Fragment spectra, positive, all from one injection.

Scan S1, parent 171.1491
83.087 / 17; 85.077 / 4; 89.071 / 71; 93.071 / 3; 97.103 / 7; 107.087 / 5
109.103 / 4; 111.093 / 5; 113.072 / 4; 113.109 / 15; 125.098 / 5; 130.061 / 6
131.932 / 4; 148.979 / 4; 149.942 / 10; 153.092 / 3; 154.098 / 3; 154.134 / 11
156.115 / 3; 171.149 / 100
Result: Tentative composition C9H19N2O+. Estimated probability 0.67. RT = 8.0 min.
Assigned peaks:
- 85.077: C4H9N2+
- 89.071: C3H9N2O+
- 93.071: C7H9+
- 171.149: C9H19N2O+ (precursor)

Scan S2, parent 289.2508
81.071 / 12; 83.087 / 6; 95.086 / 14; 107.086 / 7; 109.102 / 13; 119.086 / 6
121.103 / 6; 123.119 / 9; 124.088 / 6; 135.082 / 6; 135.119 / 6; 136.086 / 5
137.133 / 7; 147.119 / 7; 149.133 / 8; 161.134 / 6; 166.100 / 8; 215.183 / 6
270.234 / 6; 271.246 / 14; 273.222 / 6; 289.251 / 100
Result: Ion formula C18H34NaO+; adduct and structure open. Another ion of the same compound would help confirm this. RT = 8.0 min

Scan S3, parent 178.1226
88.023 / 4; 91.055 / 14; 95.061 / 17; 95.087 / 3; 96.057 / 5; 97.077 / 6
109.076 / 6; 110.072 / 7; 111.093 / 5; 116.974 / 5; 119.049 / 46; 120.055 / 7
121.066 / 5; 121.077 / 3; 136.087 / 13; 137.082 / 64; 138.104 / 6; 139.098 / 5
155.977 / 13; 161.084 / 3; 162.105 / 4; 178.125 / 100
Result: Neutral losses: C3H9N to 119.049. Small ions: 139.098 C6H11N4+, 136.087 C7H10N3+, 110.072 C5H8N3+, 109.076 C6H9N2+, 91.055 C7H7+. RT = 8.0 min

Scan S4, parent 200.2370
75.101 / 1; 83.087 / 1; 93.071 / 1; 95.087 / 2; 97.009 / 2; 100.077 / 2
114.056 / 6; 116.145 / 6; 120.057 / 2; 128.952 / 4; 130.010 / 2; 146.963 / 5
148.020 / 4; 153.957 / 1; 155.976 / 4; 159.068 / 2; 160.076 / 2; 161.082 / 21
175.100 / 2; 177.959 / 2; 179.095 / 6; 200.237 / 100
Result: Tentative composition C13H30N+. RT = 8.0 min

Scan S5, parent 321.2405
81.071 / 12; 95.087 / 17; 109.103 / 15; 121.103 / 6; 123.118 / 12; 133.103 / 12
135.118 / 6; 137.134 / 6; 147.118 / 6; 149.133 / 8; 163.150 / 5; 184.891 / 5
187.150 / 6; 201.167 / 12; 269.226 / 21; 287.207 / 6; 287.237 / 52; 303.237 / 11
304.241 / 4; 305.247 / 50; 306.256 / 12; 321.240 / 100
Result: Tentative composition C18H34NaO3+. Another ion of the same compound would help confirm this. RT = 8.1 min

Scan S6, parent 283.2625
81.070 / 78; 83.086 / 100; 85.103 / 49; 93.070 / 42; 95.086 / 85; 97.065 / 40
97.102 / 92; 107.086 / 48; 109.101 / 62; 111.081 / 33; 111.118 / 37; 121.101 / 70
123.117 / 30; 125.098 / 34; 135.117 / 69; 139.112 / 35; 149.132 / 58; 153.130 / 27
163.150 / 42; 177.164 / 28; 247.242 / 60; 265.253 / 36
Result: Likely formula C18H34O2 ([M+H]+, ion C18H35O2+). Likely class: Fatty Acyls. Estimated probability 0.86. RT = 8.1 min.
Assigned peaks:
- 81.070: C6H9+
- 83.086: C6H11+
- 93.070: C7H9+
- 95.086: C7H11+
- 97.065: C6H9O+
- 97.102: C7H13+
- 107.086: C8H11+
- 109.101: C8H13+
- 111.081: C7H11O+
- 121.101: C9H13+
- 123.117: C9H15+
- 135.117: C10H15+
- 139.112: C9H15O+
- 149.132: C11H17+
- 265.253: C18H33O+

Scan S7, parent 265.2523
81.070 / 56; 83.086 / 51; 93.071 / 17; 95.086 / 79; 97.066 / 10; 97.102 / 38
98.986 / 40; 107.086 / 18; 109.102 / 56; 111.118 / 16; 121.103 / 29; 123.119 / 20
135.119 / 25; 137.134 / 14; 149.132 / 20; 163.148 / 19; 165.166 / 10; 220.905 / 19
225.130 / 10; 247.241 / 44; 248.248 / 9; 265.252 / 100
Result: Ion formula C18H33O+; adduct and structure open. Likely class: Fatty Acyls. This scan alone may not settle the call. Estimated probability 0.98. RT = 8.1 min.
Assigned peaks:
- 81.070: C6H9+
- 83.086: C6H11+
- 95.086: C7H11+
- 97.066: C6H9O+
- 97.102: C7H13+
- 107.086: C8H11+
- 109.102: C8H13+
- 149.132: C11H17+
- 163.148: C12H19+
- 265.252: C18H33O+ (precursor)

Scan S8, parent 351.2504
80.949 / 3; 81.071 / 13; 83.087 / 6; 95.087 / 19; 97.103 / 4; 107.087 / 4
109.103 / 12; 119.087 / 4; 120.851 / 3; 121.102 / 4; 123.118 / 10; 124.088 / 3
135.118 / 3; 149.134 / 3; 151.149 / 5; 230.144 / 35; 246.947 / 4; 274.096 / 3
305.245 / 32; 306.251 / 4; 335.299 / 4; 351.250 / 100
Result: Small ions: 151.149 C11H19+, 149.134 C11H17+, 123.118 C9H15+, 119.087 C9H11+. RT = 8.1 min

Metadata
Instrument: Q Exactive
Preparation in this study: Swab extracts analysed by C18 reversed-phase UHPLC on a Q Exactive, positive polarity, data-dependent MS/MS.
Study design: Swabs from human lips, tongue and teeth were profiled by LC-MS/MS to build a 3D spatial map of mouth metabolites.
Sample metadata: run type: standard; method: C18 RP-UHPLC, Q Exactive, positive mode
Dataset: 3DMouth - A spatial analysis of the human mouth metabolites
